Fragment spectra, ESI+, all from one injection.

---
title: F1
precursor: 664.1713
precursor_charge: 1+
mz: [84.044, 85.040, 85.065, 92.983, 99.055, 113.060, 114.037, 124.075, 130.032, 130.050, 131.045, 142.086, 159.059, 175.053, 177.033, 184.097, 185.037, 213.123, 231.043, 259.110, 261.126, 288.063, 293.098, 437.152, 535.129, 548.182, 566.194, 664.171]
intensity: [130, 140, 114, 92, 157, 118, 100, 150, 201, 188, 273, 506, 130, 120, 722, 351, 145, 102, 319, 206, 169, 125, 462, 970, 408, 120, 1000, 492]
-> Mass differences fit H3PO4 to 566.194, C5H7NO3 to 535.129. Low-mass fragments fit 142.086 C7H12NO2+, 130.050 C5H8NO3+, 124.075 C7H10NO+, 113.060 C6H9O2+, 99.055 C4H7N2O+, 85.065 C5H9O+, 85.040 C3H5N2O+, 84.044 C4H6NO+. Formula: undetermined. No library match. Eluted at 180 s.

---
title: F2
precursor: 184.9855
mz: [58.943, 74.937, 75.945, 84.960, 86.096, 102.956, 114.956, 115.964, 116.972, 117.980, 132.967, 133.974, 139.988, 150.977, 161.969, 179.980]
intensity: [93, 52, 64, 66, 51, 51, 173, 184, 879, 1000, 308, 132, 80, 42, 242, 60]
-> Reads as inorganic or metal-containing ion. Eluted at 185 s.

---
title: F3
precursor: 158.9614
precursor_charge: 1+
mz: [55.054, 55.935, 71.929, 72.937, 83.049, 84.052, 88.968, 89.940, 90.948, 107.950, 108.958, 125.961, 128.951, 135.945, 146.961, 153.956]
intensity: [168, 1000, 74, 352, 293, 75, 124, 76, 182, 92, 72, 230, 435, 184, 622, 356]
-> Reads as inorganic or metal-containing ion. Eluted at 190 s.

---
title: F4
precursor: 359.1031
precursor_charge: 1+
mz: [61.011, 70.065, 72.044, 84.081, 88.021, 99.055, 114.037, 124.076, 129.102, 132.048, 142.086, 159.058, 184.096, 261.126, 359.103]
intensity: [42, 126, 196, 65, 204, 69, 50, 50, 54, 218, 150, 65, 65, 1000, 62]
assignment: ["C2H5S+", "C4H8N+", "C3H6NO+", "C5H10N+", "C3H6NS+", "C4H7N2O+", "C5H8NS+", "C7H10NO+", "C6H13N2O+", "C5H10NOS+ (*CCC(=O)NCCS)", "C7H12NO2+", "C6H11N2OS+", "C9H14NO3+ (C2H10NO4PS lost)", "C11H21N2O3S+ (*CC(C)(C)C(O)C(=O)NCCC(=O)NCCS)", "precursor"]
-> [M+H]+ of C11H23N2O7PS, probably Phosphopantetheine, CC(C)(COP(=O)(O)O)C(O)C(=O)NCCC(=O)NCCS. Likely class: Organic phosphoric acids and derivatives. Eluted at 178 s.
Structure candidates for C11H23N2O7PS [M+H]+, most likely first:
80% Phosphopantetheine, CC(C)(COP(=O)(O)O)C(O)C(=O)NCCC(=O)NCCS
20% other

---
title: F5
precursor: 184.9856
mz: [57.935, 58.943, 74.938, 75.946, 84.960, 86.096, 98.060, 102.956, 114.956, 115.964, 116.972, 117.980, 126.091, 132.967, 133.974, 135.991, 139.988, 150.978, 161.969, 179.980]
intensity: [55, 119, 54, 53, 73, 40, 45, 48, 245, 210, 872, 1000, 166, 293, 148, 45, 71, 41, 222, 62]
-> Reads as inorganic or metal-containing ion. Eluted at 180 s.

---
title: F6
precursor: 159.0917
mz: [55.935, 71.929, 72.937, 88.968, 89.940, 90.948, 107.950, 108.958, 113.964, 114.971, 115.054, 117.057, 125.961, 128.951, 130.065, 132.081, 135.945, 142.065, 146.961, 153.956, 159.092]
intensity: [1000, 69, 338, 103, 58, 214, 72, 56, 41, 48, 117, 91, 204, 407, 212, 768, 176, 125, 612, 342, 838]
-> Reads as inorganic or metal-containing ion. Eluted at 172 s.

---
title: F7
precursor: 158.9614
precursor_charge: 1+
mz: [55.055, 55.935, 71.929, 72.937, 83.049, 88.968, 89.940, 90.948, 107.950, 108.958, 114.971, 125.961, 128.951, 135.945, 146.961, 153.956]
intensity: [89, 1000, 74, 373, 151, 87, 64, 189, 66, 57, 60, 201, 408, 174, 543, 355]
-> Reads as inorganic or metal-containing ion. Eluted at 186 s.

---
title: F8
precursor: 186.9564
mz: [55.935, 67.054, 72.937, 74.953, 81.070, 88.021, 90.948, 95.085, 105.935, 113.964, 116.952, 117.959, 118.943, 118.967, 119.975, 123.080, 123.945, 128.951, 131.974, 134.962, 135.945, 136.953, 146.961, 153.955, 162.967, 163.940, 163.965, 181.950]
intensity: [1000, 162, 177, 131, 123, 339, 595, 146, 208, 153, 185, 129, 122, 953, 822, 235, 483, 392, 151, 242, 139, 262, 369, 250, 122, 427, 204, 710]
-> Reads as inorganic or metal-containing ion. Eluted at 173 s.

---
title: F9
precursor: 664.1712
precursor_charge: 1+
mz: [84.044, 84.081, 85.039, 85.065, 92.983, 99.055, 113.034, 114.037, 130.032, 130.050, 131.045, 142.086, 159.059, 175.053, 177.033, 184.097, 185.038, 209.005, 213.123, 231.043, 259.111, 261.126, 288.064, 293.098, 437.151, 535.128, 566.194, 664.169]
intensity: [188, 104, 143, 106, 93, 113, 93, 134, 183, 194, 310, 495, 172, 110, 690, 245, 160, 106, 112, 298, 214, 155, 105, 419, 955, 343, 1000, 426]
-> Mass differences fit H3PO4 to 566.194, C5H7NO3 to 535.128. Low-mass fragments fit 142.086 C7H12NO2+, 130.050 C5H8NO3+, 113.034 C4H5N2O2+, 99.055 C4H7N2O+, 85.065 C5H9O+, 85.039 C3H5N2O+, 84.081 C5H10N+, 84.044 C4H6NO+. Formula: undetermined. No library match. Eluted at 184 s.

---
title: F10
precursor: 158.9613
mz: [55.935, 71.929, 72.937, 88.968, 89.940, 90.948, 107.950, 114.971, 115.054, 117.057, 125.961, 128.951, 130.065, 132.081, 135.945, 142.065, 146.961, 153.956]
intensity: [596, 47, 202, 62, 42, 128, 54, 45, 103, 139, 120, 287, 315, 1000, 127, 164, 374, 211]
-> Reads as inorganic or metal-containing ion. Eluted at 174 s.

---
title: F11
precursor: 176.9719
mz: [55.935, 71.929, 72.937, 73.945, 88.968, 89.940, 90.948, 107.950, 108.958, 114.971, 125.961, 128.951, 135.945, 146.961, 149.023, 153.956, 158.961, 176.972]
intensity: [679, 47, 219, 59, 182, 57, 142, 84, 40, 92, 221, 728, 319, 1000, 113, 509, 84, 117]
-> Reads as inorganic or metal-containing ion. Eluted at 172 s.

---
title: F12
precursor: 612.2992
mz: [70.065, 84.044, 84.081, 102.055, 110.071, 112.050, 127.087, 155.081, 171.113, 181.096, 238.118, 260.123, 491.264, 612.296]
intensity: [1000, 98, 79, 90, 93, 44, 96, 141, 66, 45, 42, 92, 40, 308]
assignment: ["C4H8N+", "C4H6NO+", "C5H10N+", "C4H8NO2+", "C5H8N3+", "C4H6N3O+", "C6H11N2O+", "C7H11N2O2+", "C8H15N2O2+", "C9H13N2O2+", "C11H16N3O3+", "C10H18N3O5+", null, "precursor"]
-> C26H42N7O10+; most likely C26H41N7O10 as [M+H]+. No structure assigned. Likely class: Polypeptides. Eluted at 176 s.

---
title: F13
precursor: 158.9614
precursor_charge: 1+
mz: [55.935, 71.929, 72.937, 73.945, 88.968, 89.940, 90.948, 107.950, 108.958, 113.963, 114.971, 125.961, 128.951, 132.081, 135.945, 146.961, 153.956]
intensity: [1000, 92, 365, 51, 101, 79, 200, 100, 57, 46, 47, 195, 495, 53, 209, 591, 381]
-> Reads as inorganic or metal-containing ion. Eluted at 182 s.

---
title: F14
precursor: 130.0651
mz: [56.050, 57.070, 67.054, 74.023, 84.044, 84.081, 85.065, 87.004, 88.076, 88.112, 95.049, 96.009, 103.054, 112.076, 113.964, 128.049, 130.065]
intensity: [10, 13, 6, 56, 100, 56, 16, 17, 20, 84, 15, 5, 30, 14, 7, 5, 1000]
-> Tentative composition C9H8N+. This spectrum alone may not be enough to confirm it. Eluted at 177 s.

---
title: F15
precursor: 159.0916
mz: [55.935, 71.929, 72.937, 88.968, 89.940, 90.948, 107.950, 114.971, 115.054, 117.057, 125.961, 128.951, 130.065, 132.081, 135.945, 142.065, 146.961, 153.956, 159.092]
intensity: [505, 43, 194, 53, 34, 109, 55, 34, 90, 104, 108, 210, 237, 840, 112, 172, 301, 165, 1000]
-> Tentative composition C10H11N2+. Eluted at 176 s.

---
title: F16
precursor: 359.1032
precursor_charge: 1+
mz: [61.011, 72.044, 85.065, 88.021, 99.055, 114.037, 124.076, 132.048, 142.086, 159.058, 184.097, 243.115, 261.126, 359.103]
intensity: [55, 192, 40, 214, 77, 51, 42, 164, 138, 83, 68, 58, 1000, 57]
assignment: ["C2H5S+", "C3H6NO+", "C5H9O+", "C3H6NS+", "C4H7N2O+", "C5H8NS+", "C7H10NO+", "C5H10NOS+ (*CCC(=O)NCCS)", "C7H12NO2+", "C6H11N2OS+", "C9H14NO3+ (C2H10NO4PS lost)", null, "C11H21N2O3S+ (*CC(C)(C)C(O)C(=O)NCCC(=O)NCCS)", "precursor"]
-> [M+H]+ of C11H23N2O7PS, probably Phosphopantetheine, CC(C)(COP(=O)(O)O)C(O)C(=O)NCCC(=O)NCCS. Likely class: Organic phosphoric acids and derivatives. Eluted at 171 s.
Structure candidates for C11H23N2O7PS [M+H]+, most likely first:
80% Phosphopantetheine, CC(C)(COP(=O)(O)O)C(O)C(=O)NCCC(=O)NCCS
20% other

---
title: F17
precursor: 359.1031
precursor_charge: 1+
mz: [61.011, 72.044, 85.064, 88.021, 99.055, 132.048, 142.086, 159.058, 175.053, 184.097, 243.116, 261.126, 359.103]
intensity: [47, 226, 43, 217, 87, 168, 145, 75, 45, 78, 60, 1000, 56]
assignment: ["C2H5S+", "C3H6NO+", "C5H9O+", "C3H6NS+", "C4H7N2O+", "C5H10NOS+ (*CCC(=O)NCCS)", "C7H12NO2+", "C6H11N2OS+", "C6H11N2O2S+ (*C(=O)NCCC(=O)NCCS)", "C9H14NO3+ (C2H10NO4PS lost)", null, "C11H21N2O3S+ (*CC(C)(C)C(O)C(=O)NCCC(=O)NCCS)", "precursor"]
-> [M+H]+ of C11H23N2O7PS, probably Phosphopantetheine, CC(C)(COP(=O)(O)O)C(O)C(=O)NCCC(=O)NCCS. Likely class: Organic phosphoric acids and derivatives. Eluted at 174 s.
Structure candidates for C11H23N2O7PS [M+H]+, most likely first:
80% Phosphopantetheine, CC(C)(COP(=O)(O)O)C(O)C(=O)NCCC(=O)NCCS
20% other

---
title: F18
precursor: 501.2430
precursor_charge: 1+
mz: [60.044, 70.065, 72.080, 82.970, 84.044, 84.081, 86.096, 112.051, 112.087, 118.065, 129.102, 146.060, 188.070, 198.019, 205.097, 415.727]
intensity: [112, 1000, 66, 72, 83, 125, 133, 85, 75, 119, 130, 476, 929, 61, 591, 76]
assignment: ["C2H6NO+", "C4H8N+", "C4H10N+", null, "C4H6NO+", "C5H10N+", "C5H12N+", "C4H6N3O+", "C5H10N3+", "C8H8N+", "C6H13N2O+", "C9H8NO+", "C11H10NO2+", null, "C11H13N2O2+", null]
-> Tentative composition C24H33N6O6+. This spectrum alone may not be enough to confirm it. Eluted at 179 s.

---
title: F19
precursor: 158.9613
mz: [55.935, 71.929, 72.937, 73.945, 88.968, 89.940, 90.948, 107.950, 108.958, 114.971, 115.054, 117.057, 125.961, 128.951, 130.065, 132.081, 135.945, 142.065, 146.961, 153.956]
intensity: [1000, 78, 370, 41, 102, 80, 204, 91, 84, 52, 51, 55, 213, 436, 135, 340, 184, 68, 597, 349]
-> Reads as inorganic or metal-containing ion. Eluted at 178 s.

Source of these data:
Organism or sample type: Mus musculus
Instrument: Q Exactive
Study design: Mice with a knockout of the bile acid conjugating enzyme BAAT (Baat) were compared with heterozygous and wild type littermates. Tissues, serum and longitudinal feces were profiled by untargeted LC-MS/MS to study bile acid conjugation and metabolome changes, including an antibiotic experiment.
Material: liver
Extract: 70% methanol
Genotype: wild type
Title: BAAT knockout mouse metabolome
Tags: Mouse, bile acid, BAAT
